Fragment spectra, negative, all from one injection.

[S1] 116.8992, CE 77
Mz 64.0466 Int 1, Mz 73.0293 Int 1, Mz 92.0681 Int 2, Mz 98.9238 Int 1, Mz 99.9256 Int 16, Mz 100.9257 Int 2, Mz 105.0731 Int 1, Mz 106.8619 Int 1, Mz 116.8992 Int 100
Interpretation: Reads as inorganic or metal-containing ion. Eluted at 8.3 min.

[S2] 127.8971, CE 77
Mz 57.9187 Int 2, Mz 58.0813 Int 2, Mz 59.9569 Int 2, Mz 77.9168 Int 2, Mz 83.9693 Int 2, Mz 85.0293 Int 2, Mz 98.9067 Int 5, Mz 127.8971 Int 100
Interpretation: Reads as inorganic or metal-containing ion. Eluted at 8.1 min.

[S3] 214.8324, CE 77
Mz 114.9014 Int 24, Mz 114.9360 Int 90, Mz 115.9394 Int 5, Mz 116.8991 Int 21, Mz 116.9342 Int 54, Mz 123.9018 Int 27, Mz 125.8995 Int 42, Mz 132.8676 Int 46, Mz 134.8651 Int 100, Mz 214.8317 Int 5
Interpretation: Reads as inorganic or metal-containing ion. Eluted at 8.3 min.

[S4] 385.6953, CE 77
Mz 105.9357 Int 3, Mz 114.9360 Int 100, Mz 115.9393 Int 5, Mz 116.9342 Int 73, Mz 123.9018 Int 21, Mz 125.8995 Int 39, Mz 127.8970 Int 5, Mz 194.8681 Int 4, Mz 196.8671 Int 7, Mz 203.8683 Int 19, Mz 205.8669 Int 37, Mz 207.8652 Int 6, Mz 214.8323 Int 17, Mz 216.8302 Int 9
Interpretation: Reads as inorganic or metal-containing ion. Eluted at 8.3 min.

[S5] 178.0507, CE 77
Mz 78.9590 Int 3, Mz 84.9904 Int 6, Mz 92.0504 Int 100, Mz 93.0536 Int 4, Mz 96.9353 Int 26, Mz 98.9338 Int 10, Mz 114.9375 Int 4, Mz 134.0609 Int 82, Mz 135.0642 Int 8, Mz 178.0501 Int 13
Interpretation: Neutral losses: CO2 to 134.0609, C3H2O3 to 92.0504. Ranked ion formulas (unconfirmed): C9H8NO3- 0.95. If C9H8NO3-: fragment formulas: 134.0609 C8H8NO-, 92.0504 C6H6N-. Eluted at 8.2 min.

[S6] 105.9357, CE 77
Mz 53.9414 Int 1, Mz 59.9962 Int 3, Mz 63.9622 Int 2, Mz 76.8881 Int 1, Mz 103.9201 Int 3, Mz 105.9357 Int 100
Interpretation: Reads as inorganic or metal-containing ion. Eluted at 8.2 min.

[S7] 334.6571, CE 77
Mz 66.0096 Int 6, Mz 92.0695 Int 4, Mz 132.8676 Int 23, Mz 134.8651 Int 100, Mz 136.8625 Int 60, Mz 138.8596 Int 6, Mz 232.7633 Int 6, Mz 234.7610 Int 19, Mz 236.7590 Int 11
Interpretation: Reads as inorganic or metal-containing ion. Eluted at 8.2 min.

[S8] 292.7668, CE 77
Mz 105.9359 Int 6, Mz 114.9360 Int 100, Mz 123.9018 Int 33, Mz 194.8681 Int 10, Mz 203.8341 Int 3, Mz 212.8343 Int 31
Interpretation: Reads as inorganic or metal-containing ion. Eluted at 8.2 min.

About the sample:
Acquired on: Thermo Q Exactive Orbitrap
Run type: pooled QC
Method: MS/MS negative mode
Sample: material: Cultured cells; chromatography: HILIC; SeQuant ZIC-pHILIC (150 x 4.2 mm, 5 um)
Title: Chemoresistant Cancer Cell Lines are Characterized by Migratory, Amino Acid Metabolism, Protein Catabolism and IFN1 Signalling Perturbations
